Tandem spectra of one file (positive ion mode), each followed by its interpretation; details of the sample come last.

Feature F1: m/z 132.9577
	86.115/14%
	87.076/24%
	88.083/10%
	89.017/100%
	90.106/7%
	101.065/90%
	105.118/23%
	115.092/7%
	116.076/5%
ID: Reads as inorganic or metal-containing ion. This scan alone may not settle the call. Eluted at 9.1 min.

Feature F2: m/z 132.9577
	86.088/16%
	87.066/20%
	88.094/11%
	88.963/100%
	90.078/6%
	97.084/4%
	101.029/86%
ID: Reads as inorganic or metal-containing ion. This scan alone may not settle the call. Eluted at 9.1 min.

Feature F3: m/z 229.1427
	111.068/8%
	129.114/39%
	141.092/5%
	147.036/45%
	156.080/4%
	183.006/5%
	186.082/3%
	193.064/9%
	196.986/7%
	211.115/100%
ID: The ion is C12H21O4+. This scan alone may not settle the call. Some main peaks are unassigned, so the spectrum may be mixed. Eluted at 9.1 min.

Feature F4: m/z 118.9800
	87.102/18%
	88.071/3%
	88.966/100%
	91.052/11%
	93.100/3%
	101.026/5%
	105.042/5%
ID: Reads as inorganic or metal-containing ion. This scan alone may not settle the call. Eluted at 9.2 min.

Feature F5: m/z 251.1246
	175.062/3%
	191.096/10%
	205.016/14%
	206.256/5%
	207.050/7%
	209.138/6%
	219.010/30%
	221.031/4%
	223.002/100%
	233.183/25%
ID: Best ion formula, uncertain: C12H20NaO4+. This ion alone may not settle the call. Some main peaks are unassigned, so the spectrum may be mixed. Eluted at 8.7 min.

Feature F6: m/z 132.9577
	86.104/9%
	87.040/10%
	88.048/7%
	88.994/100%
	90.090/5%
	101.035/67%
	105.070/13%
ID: Reads as inorganic or metal-containing ion. This scan alone may not settle the call. Eluted at 9.2 min.

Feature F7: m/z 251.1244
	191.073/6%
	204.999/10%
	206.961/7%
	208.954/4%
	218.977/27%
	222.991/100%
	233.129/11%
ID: Best ion formula, uncertain: C12H20NaO4+. This ion alone may not settle the call. Some main peaks are unassigned, so the spectrum may be mixed. Eluted at 9.1 min.

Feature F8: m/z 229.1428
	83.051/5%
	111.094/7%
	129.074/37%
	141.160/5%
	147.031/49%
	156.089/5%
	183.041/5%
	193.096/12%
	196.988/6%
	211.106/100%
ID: Best ion formula, uncertain: C12H21O4+. This scan alone may not settle the call. Some main peaks are unassigned, so the spectrum may be mixed. Eluted at 9.0 min.

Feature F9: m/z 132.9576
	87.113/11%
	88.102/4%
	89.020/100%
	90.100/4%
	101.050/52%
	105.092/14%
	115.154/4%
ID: Reads as inorganic or metal-containing ion. This scan alone may not settle the call. Eluted at 9.2 min.

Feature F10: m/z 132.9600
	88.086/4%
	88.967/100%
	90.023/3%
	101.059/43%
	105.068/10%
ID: Reads as inorganic or metal-containing ion. This scan alone may not settle the call. Eluted at 9.2 min.

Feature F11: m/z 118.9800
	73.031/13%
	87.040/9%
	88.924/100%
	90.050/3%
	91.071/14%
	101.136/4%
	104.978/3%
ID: Reads as inorganic or metal-containing ion. Eluted at 8.7 min.

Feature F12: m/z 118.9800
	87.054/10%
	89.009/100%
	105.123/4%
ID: Reads as inorganic or metal-containing ion. This scan alone may not settle the call. Eluted at 9.1 min.

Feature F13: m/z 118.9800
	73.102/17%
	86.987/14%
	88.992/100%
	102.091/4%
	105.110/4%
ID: Reads as inorganic or metal-containing ion. This scan alone may not settle the call. Eluted at 9.1 min.

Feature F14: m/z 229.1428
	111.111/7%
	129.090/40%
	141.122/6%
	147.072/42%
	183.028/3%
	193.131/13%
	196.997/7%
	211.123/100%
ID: Best ion formula, uncertain: C12H21O4+. This scan alone may not settle the call. Some main peaks are unassigned, so the spectrum may be mixed. Eluted at 9.2 min.

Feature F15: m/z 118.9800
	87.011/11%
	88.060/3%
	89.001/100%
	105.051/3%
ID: Reads as inorganic or metal-containing ion. This scan alone may not settle the call. Eluted at 9.1 min.

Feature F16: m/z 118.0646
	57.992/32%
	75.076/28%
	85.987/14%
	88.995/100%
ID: Best ion formula, uncertain: C8H8N+. This scan alone may not settle the call. Some main peaks are unassigned, so the spectrum may be mixed. Eluted at 8.8 min.

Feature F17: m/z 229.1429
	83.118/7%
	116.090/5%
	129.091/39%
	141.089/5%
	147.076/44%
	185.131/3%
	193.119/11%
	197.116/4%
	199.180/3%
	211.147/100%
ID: Best ion formula, uncertain: C12H21O4+. This scan alone may not settle the call. Some main peaks are unassigned, so the spectrum may be mixed. Eluted at 8.7 min.

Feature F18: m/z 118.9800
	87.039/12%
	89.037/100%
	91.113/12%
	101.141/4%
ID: Reads as inorganic or metal-containing ion. This scan alone may not settle the call. Eluted at 9.1 min.

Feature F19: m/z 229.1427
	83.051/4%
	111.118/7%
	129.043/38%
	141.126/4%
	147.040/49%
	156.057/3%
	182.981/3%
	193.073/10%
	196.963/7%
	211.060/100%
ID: Best ion formula, uncertain: C12H21O4+. This scan alone may not settle the call. Some main peaks are unassigned, so the spectrum may be mixed. Eluted at 9.1 min.

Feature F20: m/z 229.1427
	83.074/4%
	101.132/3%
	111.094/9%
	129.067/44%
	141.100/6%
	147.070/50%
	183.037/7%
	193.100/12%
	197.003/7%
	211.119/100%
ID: Best ion formula, uncertain: C12H21O4+. This scan alone may not settle the call. Some main peaks are unassigned, so the spectrum may be mixed. Eluted at 9.1 min.

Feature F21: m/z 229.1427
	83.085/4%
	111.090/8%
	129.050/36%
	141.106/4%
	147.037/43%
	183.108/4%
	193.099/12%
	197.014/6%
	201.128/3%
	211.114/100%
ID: Best ion formula, uncertain: C12H21O4+. This scan alone may not settle the call. Some main peaks are unassigned, so the spectrum may be mixed. Eluted at 9.2 min.

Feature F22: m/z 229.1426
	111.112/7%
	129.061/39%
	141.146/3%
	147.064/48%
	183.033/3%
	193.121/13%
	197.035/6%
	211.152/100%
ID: Best ion formula, uncertain: C12H21O4+. This scan alone may not settle the call. Some main peaks are unassigned, so the spectrum may be mixed. Eluted at 9.2 min.

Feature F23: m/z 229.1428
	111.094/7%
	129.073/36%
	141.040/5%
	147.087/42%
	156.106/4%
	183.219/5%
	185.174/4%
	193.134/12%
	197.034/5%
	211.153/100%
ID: The ion is C12H21O4+. This scan alone may not settle the call. Some main peaks are unassigned, so the spectrum may be mixed. Eluted at 9.0 min.

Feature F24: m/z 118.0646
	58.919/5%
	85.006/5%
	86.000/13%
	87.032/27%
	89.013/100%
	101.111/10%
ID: Best ion formula, uncertain: C8H8N+. This scan alone may not settle the call. Some main peaks are unassigned, so the spectrum may be mixed. Eluted at 8.8 min.

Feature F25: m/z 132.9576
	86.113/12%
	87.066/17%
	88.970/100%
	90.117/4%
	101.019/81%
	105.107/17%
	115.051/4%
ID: Reads as inorganic or metal-containing ion. This scan alone may not settle the call. Eluted at 9.1 min.

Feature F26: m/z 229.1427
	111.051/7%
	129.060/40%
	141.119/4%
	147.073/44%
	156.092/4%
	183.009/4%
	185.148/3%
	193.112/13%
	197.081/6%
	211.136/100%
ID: Best ion formula, uncertain: C12H21O4+. This scan alone may not settle the call. Some main peaks are unassigned, so the spectrum may be mixed. Eluted at 9.1 min.

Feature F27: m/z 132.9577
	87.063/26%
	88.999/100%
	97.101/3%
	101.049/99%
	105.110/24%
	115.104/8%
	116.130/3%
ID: Reads as inorganic or metal-containing ion. This scan alone may not settle the call. Eluted at 9.1 min.

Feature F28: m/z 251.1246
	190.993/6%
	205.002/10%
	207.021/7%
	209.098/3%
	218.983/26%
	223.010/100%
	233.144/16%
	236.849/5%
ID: Best ion formula, uncertain: C12H20NaO4+. This ion alone may not settle the call. Some main peaks are unassigned, so the spectrum may be mixed. Eluted at 9.0 min.

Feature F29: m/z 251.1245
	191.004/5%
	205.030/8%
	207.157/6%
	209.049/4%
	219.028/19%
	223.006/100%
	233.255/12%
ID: Best ion formula, uncertain: C12H20NaO4+. This ion alone may not settle the call. Some main peaks are unassigned, so the spectrum may be mixed. Eluted at 9.1 min.

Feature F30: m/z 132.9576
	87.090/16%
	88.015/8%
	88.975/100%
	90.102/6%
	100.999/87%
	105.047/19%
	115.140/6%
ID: Reads as inorganic or metal-containing ion. Eluted at 9.1 min.

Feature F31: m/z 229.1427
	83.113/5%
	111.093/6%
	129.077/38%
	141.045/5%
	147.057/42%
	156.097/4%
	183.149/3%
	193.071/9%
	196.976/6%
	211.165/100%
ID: Best ion formula, uncertain: C12H21O4+. This scan alone may not settle the call. Some main peaks are unassigned, so the spectrum may be mixed. Eluted at 9.1 min.

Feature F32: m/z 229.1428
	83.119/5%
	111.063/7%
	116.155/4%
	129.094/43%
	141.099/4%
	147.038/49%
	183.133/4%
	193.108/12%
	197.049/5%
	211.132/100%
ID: Best ion formula, uncertain: C12H21O4+. This scan alone may not settle the call. Some main peaks are unassigned, so the spectrum may be mixed. Eluted at 8.7 min.

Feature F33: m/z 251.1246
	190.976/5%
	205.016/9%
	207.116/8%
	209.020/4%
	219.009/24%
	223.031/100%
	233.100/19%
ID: The ion is C12H20NaO4+. This ion alone may not settle the call. Some main peaks are unassigned, so the spectrum may be mixed. Eluted at 9.0 min.

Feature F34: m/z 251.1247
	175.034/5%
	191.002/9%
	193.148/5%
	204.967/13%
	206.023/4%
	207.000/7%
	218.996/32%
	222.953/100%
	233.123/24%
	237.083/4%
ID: Best ion formula, uncertain: C12H20NaO4+. This ion alone may not settle the call. Some main peaks are unassigned, so the spectrum may be mixed. Eluted at 8.7 min.

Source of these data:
Acquired on: LTQ Orbitrap Velos (Thermo Scientific)
Study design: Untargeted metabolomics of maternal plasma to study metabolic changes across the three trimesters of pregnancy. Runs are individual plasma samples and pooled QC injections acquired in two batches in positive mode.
Run type: pooled QC
Data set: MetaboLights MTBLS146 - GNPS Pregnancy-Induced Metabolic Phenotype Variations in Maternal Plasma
